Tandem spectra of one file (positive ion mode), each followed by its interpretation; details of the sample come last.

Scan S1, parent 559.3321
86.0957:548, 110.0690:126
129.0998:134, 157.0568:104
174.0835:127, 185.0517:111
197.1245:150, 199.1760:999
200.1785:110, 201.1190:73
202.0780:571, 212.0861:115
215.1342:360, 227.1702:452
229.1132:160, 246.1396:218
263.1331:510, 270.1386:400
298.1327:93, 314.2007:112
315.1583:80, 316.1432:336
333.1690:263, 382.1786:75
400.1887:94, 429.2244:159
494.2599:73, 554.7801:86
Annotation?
Low-mass fragments fit 86.0957 C5H12N+. RT 3.6 min.

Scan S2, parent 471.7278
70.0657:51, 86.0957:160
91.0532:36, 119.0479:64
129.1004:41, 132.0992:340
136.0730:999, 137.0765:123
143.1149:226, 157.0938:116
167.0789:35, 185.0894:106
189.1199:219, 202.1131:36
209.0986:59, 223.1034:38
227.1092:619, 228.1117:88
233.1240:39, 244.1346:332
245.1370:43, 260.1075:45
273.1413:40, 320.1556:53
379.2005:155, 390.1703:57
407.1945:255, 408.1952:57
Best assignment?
Low-mass fragments fit 86.0957 C5H12N+, 70.0657 C4H8N+. RT 3.6 min.

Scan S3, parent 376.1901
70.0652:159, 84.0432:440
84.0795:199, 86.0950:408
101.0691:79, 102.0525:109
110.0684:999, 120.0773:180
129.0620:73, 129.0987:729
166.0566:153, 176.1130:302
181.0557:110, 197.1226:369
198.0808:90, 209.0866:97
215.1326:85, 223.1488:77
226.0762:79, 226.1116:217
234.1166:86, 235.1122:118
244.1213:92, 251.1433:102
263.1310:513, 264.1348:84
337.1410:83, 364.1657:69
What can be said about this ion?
Low-mass fragments fit 101.0691 C4H9N2O+, 86.0950 C5H12N+, 84.0795 C5H10N+, 70.0652 C4H8N+. RT 3.7 min.

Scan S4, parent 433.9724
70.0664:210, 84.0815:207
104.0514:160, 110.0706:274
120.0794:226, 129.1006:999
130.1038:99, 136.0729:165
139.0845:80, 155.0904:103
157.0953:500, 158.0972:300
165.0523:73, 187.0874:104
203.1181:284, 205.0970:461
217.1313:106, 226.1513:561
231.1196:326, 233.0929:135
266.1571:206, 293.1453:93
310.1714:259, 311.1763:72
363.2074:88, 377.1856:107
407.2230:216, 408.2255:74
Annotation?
Low-mass fragments fit 84.0815 C5H10N+, 70.0664 C4H8N+. RT 3.6 min.

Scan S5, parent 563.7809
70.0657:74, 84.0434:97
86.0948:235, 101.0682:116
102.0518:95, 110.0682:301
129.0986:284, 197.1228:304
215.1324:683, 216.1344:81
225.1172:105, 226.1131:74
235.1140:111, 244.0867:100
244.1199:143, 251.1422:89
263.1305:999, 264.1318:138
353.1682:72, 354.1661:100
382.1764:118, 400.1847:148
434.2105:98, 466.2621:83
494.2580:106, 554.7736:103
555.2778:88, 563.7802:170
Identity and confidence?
Low-mass fragments fit 86.0948 C5H12N+, 70.0657 C4H8N+. RT 3.7 min.

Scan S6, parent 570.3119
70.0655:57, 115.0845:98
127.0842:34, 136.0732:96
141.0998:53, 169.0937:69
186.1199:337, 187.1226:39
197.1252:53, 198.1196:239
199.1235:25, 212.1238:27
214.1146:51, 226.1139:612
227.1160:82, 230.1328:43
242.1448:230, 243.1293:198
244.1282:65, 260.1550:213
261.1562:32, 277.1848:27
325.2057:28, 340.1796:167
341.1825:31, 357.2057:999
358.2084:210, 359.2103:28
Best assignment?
Low-mass fragments fit 115.0845 C5H11N2O+, 70.0655 C4H8N+. RT 3.6 min.

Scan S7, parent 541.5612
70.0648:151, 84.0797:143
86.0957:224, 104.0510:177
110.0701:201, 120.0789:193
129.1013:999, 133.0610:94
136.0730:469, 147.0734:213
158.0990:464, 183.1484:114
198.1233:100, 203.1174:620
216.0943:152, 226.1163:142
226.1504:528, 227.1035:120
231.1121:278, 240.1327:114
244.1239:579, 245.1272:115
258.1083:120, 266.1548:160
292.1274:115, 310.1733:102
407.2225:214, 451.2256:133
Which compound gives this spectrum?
Low-mass fragments fit 86.0957 C5H12N+, 84.0797 C5H10N+, 70.0648 C4H8N+. RT 3.6 min.

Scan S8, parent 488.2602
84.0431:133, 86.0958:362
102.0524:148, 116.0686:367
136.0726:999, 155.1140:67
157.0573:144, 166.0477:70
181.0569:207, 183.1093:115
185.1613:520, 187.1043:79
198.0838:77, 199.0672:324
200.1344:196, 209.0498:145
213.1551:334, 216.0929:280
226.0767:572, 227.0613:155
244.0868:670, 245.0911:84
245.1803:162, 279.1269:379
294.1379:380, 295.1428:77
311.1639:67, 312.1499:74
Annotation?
Low-mass fragments fit 116.0686 C5H10NO2+, 86.0958 C5H12N+. RT 3.7 min.

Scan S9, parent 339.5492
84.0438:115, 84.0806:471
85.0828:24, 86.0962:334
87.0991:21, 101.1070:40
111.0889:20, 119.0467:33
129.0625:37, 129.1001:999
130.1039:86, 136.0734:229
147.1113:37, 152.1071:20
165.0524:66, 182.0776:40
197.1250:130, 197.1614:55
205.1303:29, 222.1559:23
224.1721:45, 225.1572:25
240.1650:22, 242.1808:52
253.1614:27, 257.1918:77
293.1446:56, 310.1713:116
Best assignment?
Low-mass fragments fit 86.0962 C5H12N+, 84.0806 C5H10N+. RT 3.7 min.

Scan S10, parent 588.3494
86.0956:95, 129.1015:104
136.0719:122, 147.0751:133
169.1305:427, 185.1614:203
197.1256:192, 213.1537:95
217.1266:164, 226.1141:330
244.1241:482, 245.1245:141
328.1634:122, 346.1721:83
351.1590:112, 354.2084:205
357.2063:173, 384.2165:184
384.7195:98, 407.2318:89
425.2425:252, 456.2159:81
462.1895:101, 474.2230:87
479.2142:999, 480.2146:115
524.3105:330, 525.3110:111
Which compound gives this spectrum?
Low-mass fragments fit 86.0956 C5H12N+. RT 3.6 min.

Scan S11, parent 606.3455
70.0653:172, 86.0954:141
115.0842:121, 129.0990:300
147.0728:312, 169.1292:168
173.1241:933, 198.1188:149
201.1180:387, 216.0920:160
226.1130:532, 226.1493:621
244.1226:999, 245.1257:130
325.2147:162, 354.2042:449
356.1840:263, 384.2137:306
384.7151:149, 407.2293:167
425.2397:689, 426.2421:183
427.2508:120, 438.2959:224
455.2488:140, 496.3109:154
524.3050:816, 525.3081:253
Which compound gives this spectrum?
Low-mass fragments fit 86.0954 C5H12N+, 70.0653 C4H8N+. RT 3.7 min.

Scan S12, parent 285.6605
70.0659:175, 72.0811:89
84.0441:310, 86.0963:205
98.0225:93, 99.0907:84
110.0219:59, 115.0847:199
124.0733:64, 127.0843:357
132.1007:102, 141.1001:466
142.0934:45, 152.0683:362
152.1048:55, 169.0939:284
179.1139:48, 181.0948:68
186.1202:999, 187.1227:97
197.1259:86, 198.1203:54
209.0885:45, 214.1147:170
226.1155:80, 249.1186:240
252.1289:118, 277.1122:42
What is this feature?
Low-mass fragments fit 72.0811 C4H10N+, 70.0659 C4H8N+. RT 3.6 min.

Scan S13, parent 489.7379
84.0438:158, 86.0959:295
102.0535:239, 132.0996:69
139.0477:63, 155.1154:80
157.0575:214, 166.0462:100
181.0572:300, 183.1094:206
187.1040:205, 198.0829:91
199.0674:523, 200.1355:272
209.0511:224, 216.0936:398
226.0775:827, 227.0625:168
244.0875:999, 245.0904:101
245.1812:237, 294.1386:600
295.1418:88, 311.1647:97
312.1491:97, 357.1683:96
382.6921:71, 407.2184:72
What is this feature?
Low-mass fragments fit 102.0535 C4H8NO2+, 86.0959 C5H12N+. RT 3.6 min.

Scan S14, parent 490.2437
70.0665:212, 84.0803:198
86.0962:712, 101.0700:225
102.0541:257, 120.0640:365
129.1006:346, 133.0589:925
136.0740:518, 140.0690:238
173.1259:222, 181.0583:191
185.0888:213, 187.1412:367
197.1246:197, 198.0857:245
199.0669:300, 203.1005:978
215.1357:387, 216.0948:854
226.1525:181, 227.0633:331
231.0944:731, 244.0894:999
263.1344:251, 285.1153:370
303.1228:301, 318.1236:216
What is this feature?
Low-mass fragments fit 120.0640 C4H10NO3+, 102.0541 C4H8NO2+, 101.0700 C4H9N2O+, 86.0962 C5H12N+, 84.0803 C5H10N+, 70.0665 C4H8N+. RT 3.6 min.

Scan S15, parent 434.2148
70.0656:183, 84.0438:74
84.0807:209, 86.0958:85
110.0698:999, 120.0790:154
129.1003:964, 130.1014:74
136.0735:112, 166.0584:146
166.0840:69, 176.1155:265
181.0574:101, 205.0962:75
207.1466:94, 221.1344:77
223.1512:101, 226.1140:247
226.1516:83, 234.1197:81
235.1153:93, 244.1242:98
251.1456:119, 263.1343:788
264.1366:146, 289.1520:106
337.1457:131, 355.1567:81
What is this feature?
Low-mass fragments fit 86.0958 C5H12N+, 84.0807 C5H10N+, 70.0656 C4H8N+. RT 3.6 min.

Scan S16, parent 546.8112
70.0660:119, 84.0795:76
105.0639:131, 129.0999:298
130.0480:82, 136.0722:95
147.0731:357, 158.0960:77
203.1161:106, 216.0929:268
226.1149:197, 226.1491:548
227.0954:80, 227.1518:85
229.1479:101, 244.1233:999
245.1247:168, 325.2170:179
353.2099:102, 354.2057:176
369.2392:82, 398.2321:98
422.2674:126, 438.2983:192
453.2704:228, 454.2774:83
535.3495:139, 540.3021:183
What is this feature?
Low-mass fragments fit 105.0639 C3H9N2O2+, 84.0795 C5H10N+, 70.0660 C4H8N+. RT 3.7 min.

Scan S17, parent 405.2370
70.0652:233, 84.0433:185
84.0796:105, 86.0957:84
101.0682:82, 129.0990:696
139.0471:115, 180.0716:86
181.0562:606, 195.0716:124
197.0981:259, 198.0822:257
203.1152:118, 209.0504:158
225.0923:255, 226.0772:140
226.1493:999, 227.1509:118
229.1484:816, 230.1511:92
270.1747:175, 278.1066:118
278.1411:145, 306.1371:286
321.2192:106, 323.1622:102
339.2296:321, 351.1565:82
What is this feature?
Low-mass fragments fit 86.0957 C5H12N+, 84.0796 C5H10N+, 70.0652 C4H8N+. RT 3.7 min.

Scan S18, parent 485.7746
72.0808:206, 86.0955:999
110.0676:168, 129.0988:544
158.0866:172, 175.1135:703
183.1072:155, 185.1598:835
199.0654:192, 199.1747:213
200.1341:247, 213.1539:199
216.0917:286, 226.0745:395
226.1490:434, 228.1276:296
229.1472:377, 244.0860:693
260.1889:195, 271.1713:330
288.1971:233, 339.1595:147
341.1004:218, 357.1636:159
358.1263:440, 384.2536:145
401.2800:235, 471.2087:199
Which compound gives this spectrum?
Low-mass fragments fit 86.0955 C5H12N+, 72.0808 C4H10N+. RT 3.7 min.

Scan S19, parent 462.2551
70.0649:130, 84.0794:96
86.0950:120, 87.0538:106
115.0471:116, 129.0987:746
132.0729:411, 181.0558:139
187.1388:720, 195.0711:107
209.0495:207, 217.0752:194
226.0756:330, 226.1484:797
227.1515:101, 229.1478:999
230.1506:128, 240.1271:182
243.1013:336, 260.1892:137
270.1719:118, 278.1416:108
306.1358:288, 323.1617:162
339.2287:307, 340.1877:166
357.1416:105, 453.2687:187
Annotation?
Low-mass fragments fit 87.0538 C3H7N2O+, 86.0950 C5H12N+, 84.0794 C5H10N+, 70.0649 C4H8N+. RT 3.7 min.

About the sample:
Source given for the study: food metagenome
Acquired on: maXis
Preparation in this study: Ethanol extraction of food samples; C18 reversed-phase UHPLC, Bruker maXis Impact QTOF, positive-mode data-dependent LC-MS/MS.
Sample metadata: food description: herbed goat cheese; method: C18 RP-UHPLC, positive mode LC-MS/MS, Bruker maXis Impact; extract: ethanol; material: Cheese_goat_soft_not_bloomy
Title: GFOP - Food - Plate22 grain complex
Accession: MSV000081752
